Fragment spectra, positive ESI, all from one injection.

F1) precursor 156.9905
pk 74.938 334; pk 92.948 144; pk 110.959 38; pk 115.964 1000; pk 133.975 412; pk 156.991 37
Reads as inorganic or metal-containing ion. RT 8.3 min.

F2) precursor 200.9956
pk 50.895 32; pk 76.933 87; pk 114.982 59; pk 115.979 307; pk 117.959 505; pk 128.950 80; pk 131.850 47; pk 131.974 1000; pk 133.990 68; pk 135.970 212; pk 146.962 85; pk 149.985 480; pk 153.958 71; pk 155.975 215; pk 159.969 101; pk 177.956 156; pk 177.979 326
Reads as inorganic or metal-containing ion. RT 8.2 min.

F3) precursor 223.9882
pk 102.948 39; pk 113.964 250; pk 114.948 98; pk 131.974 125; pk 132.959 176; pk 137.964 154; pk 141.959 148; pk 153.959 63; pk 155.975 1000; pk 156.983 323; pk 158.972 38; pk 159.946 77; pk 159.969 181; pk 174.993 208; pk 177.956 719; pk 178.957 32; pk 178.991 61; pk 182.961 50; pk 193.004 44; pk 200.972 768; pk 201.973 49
Reads as inorganic or metal-containing ion. RT 8.3 min.

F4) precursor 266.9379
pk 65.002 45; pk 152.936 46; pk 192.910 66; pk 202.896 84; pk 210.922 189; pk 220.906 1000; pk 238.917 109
Reads as inorganic or metal-containing ion. RT 8.4 min.

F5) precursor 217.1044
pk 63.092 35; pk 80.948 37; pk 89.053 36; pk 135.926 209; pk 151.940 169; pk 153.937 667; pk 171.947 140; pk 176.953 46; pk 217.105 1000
Reads as inorganic or metal-containing ion. RT 8.2 min.

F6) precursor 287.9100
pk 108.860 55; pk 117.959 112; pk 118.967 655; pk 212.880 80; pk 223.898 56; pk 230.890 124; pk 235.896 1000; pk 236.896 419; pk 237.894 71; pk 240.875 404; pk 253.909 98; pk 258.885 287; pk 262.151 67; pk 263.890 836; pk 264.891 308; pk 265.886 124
Reads as inorganic or metal-containing ion. RT 8.1 min.

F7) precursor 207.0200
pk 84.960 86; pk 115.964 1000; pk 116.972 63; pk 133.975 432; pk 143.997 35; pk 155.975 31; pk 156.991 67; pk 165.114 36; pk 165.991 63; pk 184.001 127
Reads as inorganic or metal-containing ion. This scan alone may not settle the call. RT 8.1 min.

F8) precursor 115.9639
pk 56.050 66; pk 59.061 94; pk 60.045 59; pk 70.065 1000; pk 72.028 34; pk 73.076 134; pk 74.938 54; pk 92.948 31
Not annotated. RT 8.4 min.

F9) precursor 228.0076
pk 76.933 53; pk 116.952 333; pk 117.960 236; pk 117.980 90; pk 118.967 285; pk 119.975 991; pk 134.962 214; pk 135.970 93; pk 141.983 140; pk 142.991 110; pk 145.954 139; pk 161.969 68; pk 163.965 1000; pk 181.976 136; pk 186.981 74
Reads as inorganic or metal-containing ion. RT 8.3 min.

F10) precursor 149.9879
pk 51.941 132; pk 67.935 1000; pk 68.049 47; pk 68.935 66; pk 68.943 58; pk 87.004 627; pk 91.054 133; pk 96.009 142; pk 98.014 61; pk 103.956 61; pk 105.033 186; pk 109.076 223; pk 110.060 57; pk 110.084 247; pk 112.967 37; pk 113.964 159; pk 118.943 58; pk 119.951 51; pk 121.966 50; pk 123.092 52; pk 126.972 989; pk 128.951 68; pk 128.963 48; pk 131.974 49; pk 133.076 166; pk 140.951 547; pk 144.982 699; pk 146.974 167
Not annotated. RT 8.2 min.

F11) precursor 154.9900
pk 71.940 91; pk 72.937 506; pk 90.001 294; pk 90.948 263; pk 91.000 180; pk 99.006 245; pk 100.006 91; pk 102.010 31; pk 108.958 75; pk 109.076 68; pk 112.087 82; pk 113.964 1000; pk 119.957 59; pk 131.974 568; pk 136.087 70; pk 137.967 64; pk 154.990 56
Probably not a sample metabolite as such: iron adduct ion, FeC4H7N2O+. RT 8.4 min.

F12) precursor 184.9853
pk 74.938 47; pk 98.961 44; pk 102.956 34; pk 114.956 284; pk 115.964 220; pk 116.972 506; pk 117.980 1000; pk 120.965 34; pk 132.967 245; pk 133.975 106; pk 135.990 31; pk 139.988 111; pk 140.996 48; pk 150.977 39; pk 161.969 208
Reads as inorganic or metal-containing ion. RT 8.2 min.

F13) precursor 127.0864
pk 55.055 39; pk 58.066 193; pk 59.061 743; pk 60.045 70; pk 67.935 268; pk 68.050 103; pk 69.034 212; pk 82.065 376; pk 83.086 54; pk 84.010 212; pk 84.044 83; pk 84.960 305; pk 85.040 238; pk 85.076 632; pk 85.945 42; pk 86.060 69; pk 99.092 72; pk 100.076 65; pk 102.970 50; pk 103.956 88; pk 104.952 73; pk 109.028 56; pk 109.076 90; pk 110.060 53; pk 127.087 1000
[M+H]+ of C6H10N2O; best candidate, uncertain: 2,4-dimethyl-4,5-dihydro-1H-pyrimidin-6-one, CC1=NC(C)CC(=O)N1. RT 8.2 min.
Possible structures for C6H10N2O [M+H]+ (probability): 2,4-dimethyl-4,5-dihydro-1H-pyrimidin-6-one, CC1=NC(C)CC(=O)N1 (0.62) | 2-methyl-1,4,5,6-tetrahydro-1,3-diazepin-7-one, CC1=NCCCC(=O)N1 (0.04) | not listed (0.34)
Fragment ions: 55.055 = C4H7+ (loss of C2H4N2O) | 58.066 = C3H8N+ (loss of C3H3NO) | 59.061 = C2H7N2+ (loss of C4H4O) | 60.045 = C2H6NO+ (loss of C4H5N) | 68.050 = C4H6N+ (loss of C2H5NO) | 69.034 = C4H5O+ (loss of C2H6N2) | 82.065 = C5H8N+ (loss of CH3NO) | 84.044 = C4H6NO+ (loss of C2H5N) | 85.040 = C3H5N2O+ (loss of C3H6) | 85.076 = C4H9N2+ (loss of C2H2O) | 86.060 = C4H8NO+ (loss of C2H3N) | 99.092 = C5H11N2+ (loss of CO) | 100.076 = C5H10NO+ (loss of HCN) | 109.076 = C6H9N2+ (loss of H2O) | 110.060 = C6H8NO+ (loss of NH3) | 127.087 = precursor

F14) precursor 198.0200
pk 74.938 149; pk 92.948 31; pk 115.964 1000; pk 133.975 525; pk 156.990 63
Reads as inorganic or metal-containing ion. RT 8.3 min.

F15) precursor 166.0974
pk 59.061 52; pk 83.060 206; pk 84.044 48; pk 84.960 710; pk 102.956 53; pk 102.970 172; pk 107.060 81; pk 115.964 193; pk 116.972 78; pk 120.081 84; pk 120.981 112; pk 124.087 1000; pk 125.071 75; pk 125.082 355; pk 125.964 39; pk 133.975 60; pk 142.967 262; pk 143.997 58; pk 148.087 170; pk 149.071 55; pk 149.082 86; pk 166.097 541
Tentative composition C8H12N3O+. RT 8.4 min.

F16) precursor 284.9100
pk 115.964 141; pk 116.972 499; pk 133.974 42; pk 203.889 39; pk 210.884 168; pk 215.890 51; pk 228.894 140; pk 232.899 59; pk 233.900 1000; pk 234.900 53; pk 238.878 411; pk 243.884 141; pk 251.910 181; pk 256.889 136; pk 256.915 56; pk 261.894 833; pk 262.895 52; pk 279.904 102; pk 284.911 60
Reads as inorganic or metal-containing ion. RT 8.4 min.

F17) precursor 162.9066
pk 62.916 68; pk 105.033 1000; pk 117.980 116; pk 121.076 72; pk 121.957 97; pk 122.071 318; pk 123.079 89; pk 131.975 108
Reads as inorganic or metal-containing ion. This scan alone may not settle the call. RT 8.2 min.

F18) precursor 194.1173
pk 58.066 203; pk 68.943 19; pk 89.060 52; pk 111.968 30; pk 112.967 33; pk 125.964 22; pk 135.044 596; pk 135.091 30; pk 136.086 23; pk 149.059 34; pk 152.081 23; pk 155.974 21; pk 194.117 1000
[M]+ of C11H16NO2; best candidate, uncertain: (4-carboxyphenyl)methyl-trimethylazanium, C[N+](C)(C)Cc1ccc(C(=O)O)cc1. RT 8.4 min.
Possible structures for C11H16NO2 [M]+ (probability): (4-carboxyphenyl)methyl-trimethylazanium, C[N+](C)(C)Cc1ccc(C(=O)O)cc1 (0.55) | (3-carboxyphenyl)methyl-trimethylazanium, C[N+](C)(C)Cc1cccc(C(=O)O)c1 (0.06) | not listed (0.39)
Fragment ions: 58.066 = C3H8N+ (loss of C8H8O2) | 135.044 = C8H7O2+ (loss of C3H9N) | 149.059 = C9H9O2+ (loss of C2H7N) | 194.117 = precursor

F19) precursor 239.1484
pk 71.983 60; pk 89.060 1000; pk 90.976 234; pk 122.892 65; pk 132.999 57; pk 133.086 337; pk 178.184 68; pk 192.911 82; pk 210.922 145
[M+H]+ of C10H22O6, probably pentaethylene glycol, OCCOCCOCCOCCOCCO. Likely class: Organooxygen compounds. This scan alone may not settle the call. RT 8.2 min.
Possible structures for C10H22O6 [M+H]+ (probability): pentaethylene glycol, OCCOCCOCCOCCOCCO (0.81) | not listed (0.19)
Fragment ions: 89.060 = C4H9O2+ (loss of C6H14O4) | 133.086 = C6H13O3+ (loss of C4H10O3)

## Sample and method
Organism: Homo sapiens
MS platform: Q Exactive
Study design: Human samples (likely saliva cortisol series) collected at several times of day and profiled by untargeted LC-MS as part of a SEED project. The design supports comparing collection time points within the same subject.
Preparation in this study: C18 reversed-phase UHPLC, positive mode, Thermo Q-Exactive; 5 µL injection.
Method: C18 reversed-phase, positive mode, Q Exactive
Time: 19:00
Data set: SEED - - part 1 Jan 2018
Tags: SEED, Human
